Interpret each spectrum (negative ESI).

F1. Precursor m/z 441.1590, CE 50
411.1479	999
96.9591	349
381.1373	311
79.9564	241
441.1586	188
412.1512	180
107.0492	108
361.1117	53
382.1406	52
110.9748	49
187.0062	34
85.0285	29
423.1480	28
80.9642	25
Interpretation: Tentative formulas, best first: C21H29O8S- (84% of fragment height). Precursor loses CH2O to 411.1479, C2H4O2 to 381.1373.

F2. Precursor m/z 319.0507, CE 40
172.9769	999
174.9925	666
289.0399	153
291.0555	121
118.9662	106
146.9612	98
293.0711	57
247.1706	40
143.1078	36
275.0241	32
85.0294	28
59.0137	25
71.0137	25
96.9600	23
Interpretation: Tentative formulas, best first: C12H15O8S- (77% of fragment height). Precursor loses CO to 291.0555, CH2O to 289.0399.

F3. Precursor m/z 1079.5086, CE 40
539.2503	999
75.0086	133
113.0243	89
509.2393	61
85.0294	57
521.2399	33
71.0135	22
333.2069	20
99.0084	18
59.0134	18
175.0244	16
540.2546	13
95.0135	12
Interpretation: Possibly a dimer of the ion at 539.2503. By mass alone: 113.0243 C5H5O3-, 85.0294 C4H5O2-, 75.0086 C2H3O3-.

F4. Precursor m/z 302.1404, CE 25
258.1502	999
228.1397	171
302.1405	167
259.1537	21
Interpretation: Ion C17H20NO4-, likely [M-H]- of C17H21NO4; structure open. Confidence 0.90.
Annotated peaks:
228.1397 C15H18NO- loss of C2H2O3
258.1502 C16H20NO2- loss of CO2
302.1405 precursor
Structure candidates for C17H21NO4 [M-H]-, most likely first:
CCc1cc(O)cc2c3c([nH]c12)C(CC)(CC(=O)O)OCC3: 10%
CCc1c(O)ccc2c3c([nH]c12)C(CC)(CC(=O)O)OCC3: 5%
CCC1(CC(=O)O)OCCc2c1[nH]c1c(C(C)O)cccc21: 4%
something else: 81%

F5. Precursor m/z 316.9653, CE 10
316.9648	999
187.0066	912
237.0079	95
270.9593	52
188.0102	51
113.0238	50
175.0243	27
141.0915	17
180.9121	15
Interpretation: Tentative formulas, best first: C11H8Cl2N2O3P- (78% of fragment height). Precursor loses SO3 to 237.0079.

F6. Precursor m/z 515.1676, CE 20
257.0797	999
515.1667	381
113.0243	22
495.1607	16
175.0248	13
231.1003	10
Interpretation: Possibly a dimer of the ion at 257.0797. Tentative formulas, best first: C21H31F3O9P- (100% of fragment height). The first would be C21H32F3O9P as [M-H]-.

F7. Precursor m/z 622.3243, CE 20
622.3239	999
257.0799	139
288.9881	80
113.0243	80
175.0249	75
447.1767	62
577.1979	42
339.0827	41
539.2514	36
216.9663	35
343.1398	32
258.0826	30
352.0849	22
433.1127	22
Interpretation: Ion C32H48NO11-, likely [M-H]- of C32H49NO11; structure open. Confidence 0.82.
Annotated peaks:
113.0243 C5H5O3-
175.0249 C6H7O6-
257.0799 C15H13O4-
343.1398 C16H23O8-
447.1767 C19H29NO11-•
539.2514 C27H39O11- loss of C5H9N
622.3239 precursor

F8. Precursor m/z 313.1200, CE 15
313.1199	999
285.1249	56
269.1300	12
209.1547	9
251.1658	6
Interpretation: Best ion formula, uncertain: C17H17N2O4-. Confidence 0.85.
Annotated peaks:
269.1300 C16H17N2O2- loss of CO2
285.1249 C16H17N2O3- loss of CO
313.1199 precursor

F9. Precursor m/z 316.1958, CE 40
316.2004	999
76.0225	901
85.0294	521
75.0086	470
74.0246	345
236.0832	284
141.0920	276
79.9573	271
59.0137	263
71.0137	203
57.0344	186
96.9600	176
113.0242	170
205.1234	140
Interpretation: Tentative formulas, best first: C16H30NO3S- (79% of fragment height). The first would be C16H31NO3S as [M-H]-. Under C16H30NO3S-: main product ions: 205.1234 C13H17O2-, 141.0920 C8H13O2-, 113.0242 C5H5O3-, 85.0294 C4H5O2-, 76.0225 C2H6NS-, 75.0086 C2H3O3-, 74.0246 C2H4NO2-, 71.0137 C3H3O2-, 59.0137 C2H3O2-, 57.0344 C3H5O-.

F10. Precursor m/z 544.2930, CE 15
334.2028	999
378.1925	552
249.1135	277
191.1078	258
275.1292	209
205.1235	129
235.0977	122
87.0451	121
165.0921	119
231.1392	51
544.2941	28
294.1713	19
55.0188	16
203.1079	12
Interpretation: Tentative formulas, best first: C30H42NO8- (100% of fragment height). By mass alone: 87.0451 C4H7O2-.

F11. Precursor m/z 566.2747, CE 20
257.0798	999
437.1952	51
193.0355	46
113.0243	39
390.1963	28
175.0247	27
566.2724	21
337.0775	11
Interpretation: Tentative formulas, best first: C25H45NO11P- (100% of fragment height). The first would be C25H46NO11P as [M-H]-. Under C25H45NO11P-: fragments: 437.1952 C19H34O9P-, 257.0798 C8H18O7P-, 193.0355 C6H9O7-.

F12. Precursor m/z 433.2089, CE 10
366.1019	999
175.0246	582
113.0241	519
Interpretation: Best ion formula, uncertain: C20H33O10-. Confidence 0.64.
Annotated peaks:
113.0241 C5H5O3-
175.0246 C6H7O6-

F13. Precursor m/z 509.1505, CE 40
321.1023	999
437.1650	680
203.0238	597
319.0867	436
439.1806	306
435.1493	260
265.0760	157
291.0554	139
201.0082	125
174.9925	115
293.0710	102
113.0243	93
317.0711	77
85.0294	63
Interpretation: Precursor loses C2H2O3 to 435.1493. By mass alone: 113.0243 C5H5O3-, 85.0294 C4H5O2-.

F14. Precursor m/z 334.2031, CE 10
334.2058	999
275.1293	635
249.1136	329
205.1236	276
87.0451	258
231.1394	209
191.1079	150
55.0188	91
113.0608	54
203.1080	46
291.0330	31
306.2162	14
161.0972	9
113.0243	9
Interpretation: Tentative formulas, best first: C19H28NO4- (92% of fragment height). The first would be C19H29NO4 as [M-H]-. Under C19H28NO4-: fragment formulas: 275.1293 C16H19O4-, 249.1136 C14H17O4-, 231.1394 C15H19O2-, 205.1236 C13H17O2-, 203.1080 C13H15O2-, 191.1079 C12H15O2-, 113.0608 C6H9O2-, 87.0451 C4H7O2-, 55.0188 C3H3O-. Precursor loses C3H9N to 275.1293.

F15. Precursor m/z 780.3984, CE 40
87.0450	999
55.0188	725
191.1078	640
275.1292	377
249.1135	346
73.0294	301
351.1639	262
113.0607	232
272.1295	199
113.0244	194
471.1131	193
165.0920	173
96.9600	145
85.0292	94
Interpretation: By mass alone: 113.0244 C5H5O3-, 87.0450 C4H7O2-, 85.0292 C4H5O2-, 73.0294 C3H5O2-, 55.0188 C3H3O-.

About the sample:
Study organism: Homo sapiens
Data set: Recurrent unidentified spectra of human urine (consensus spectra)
